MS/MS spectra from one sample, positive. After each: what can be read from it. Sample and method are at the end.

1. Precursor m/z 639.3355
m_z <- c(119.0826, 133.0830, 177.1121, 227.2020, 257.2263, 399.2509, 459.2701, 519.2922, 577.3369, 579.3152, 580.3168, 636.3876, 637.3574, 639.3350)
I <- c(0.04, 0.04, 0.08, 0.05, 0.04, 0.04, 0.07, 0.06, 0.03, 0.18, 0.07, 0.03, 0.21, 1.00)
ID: Best ion formula, uncertain: C31H52NaO12+. A better scan would help confirm this. Estimated probability 0.79. RT 389 s.
Peaks:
- 639.3350 C31H52NaO12+ precursor
- 577.3369 C30H50NaO9+ loss of CH2O3
- 459.2701 C25H40NaO6+
- 399.2509 C23H36NaO4+
- 257.2263 C19H29+

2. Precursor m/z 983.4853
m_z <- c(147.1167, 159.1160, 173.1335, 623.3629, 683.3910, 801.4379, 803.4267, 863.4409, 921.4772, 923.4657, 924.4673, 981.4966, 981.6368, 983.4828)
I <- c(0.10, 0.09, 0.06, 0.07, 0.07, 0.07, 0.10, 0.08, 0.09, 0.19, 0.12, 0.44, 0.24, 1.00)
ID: Best ion formula, uncertain: C47H76NaO20+. A better scan would help confirm this. Estimated probability 0.79. RT 395 s.
Peaks:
- 983.4828 C47H76NaO20+ precursor
- 923.4657 C47H71O18+ loss of H5NaO2
- 921.4772 C46H74NaO17+ loss of CH2O3
- 159.1160 C12H15+
- 147.1167 C11H15+

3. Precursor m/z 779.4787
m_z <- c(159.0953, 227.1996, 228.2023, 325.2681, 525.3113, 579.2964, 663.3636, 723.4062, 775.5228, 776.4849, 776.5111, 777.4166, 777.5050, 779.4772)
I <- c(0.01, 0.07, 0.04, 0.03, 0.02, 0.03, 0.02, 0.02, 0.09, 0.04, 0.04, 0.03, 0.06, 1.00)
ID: No confident match or formula. RT 395 s.

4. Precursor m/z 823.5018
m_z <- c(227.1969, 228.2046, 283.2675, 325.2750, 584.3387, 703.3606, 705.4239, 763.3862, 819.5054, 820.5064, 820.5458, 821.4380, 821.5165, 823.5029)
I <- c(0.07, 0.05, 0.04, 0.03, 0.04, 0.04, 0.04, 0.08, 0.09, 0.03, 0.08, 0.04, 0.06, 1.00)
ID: Ion formula C39H76NaO16+; adduct and structure open. This ion alone may not settle the call. RT 395 s.

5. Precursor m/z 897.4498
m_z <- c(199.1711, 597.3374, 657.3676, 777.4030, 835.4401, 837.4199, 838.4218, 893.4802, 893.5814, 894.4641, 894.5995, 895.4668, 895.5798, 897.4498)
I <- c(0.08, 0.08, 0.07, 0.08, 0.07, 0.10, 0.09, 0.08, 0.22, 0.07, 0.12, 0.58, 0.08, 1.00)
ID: Best ion formula, uncertain: C43H70NaO18+. A better scan would help confirm this. RT 389 s.

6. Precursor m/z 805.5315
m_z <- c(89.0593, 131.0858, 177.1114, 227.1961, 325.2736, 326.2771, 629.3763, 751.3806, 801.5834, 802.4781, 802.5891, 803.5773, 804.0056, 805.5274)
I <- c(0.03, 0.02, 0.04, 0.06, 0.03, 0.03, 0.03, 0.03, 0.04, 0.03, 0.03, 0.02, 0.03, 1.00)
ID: Fragments with one fitting formula: 131.0858 C10H11+, 89.0593 C4H9O2+. Possible markers: 89.0593 (polyethylene glycol unit). RT 397 s.

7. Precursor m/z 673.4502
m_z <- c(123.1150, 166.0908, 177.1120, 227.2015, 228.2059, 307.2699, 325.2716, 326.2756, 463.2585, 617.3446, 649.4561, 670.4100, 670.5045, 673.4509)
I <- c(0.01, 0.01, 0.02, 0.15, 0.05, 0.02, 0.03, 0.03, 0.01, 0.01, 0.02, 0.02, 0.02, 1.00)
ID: Best ion formula, uncertain: C36H65O11+. A better scan would help confirm this. Estimated probability 0.72. RT 400 s.
Peaks:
- 673.4509 C36H65O11+ precursor
- 325.2716 C20H37O3+
- 227.2015 C14H27O2+

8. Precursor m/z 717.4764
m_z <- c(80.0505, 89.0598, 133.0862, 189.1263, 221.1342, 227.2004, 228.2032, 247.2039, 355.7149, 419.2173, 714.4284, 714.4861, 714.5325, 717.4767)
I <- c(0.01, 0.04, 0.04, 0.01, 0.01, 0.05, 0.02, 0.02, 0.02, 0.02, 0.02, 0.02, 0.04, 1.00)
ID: Best ion formula, uncertain: C38H69O12+. A better scan would help confirm this. RT 400 s.

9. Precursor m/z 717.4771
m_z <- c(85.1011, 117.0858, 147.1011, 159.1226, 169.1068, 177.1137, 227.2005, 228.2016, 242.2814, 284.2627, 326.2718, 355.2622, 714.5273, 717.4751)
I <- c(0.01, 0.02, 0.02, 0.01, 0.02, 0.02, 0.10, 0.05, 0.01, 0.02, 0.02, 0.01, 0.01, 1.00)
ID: Best ion formula, uncertain: C38H69O12+. A better scan would help confirm this. RT 399 s.

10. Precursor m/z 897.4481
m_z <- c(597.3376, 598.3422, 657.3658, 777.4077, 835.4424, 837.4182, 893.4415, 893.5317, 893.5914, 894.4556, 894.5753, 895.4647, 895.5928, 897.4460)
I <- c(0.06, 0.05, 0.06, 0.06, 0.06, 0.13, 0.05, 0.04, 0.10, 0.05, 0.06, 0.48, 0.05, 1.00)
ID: Best ion formula, uncertain: C43H70NaO18+. A better scan would help confirm this. RT 390 s.

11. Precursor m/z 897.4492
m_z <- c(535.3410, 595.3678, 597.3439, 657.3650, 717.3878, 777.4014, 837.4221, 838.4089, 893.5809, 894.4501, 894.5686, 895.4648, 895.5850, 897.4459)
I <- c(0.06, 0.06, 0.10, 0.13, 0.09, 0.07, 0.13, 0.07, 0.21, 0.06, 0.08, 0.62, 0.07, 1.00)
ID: Best ion formula, uncertain: C43H70NaO18+. A better scan would help confirm this. RT 390 s.

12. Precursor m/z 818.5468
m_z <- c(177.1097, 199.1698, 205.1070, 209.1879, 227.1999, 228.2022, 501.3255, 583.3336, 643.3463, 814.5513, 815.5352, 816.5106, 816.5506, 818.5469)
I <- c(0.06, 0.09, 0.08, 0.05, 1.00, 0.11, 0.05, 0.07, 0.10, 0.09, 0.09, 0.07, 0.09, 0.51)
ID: C39H80NO16+; most likely C39H76O16 as [M+NH4]+. No structure assigned. A better scan would help confirm this. Estimated probability 0.88. RT 393 s.
Candidates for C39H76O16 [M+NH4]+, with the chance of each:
- CCCCCCCCCCCC(=O)OCCOCCOCCOCCOCCOCCOCCOCCOCCOCCOCCOCCOCC(=O)OC, p=30%
- CCCCCCCCCCCC(=O)OCCOCCOCCOCCOCCOCCOCCOCCOCCOCCOCCOCCOCCC(=O)O, p=18%
- not listed, p=52%
Peaks:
- 818.5469 C39H80NO16+ precursor
- 501.3255 C23H49O11+
- 227.1999 C14H27O2+
- 205.1070 C9H17O5+
- 199.1698 C12H23O2+

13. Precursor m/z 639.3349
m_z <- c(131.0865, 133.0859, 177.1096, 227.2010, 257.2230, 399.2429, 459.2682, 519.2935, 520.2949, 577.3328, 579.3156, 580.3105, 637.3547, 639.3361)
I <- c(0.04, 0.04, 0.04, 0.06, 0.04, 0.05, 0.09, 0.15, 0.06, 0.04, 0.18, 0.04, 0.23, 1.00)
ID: Best ion formula, uncertain: C31H52NaO12+. A better scan would help confirm this. Estimated probability 0.79. RT 390 s.
Peaks:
- 639.3361 C31H52NaO12+ precursor
- 577.3328 C30H50NaO9+ loss of CH2O3
- 459.2682 C25H40NaO6+
- 227.2010 C14H27O2+
- 133.0859 C6H13O3+

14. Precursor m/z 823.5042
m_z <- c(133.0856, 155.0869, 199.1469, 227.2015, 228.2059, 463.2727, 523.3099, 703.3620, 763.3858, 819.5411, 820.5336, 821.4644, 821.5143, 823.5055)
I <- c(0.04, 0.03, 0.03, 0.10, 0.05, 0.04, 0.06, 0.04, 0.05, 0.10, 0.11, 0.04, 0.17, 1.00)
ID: Best ion formula, uncertain: C39H76NaO16+. This ion alone may not settle the call. RT 393 s.

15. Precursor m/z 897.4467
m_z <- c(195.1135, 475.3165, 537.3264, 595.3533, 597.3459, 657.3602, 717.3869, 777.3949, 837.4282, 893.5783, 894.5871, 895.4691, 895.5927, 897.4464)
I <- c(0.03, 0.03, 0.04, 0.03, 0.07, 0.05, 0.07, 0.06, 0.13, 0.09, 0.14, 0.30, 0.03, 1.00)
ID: Best ion formula, uncertain: C43H70NaO18+. This ion alone may not settle the call. RT 392 s.

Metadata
Organism: Homo sapiens
Instrument: maXis
Study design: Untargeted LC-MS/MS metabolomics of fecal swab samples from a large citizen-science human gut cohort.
Clinical group: healthy
Extract: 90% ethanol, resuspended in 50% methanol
Material: feces
Dataset: AmericanGut3K dataset
Tags: Fecal
MassIVE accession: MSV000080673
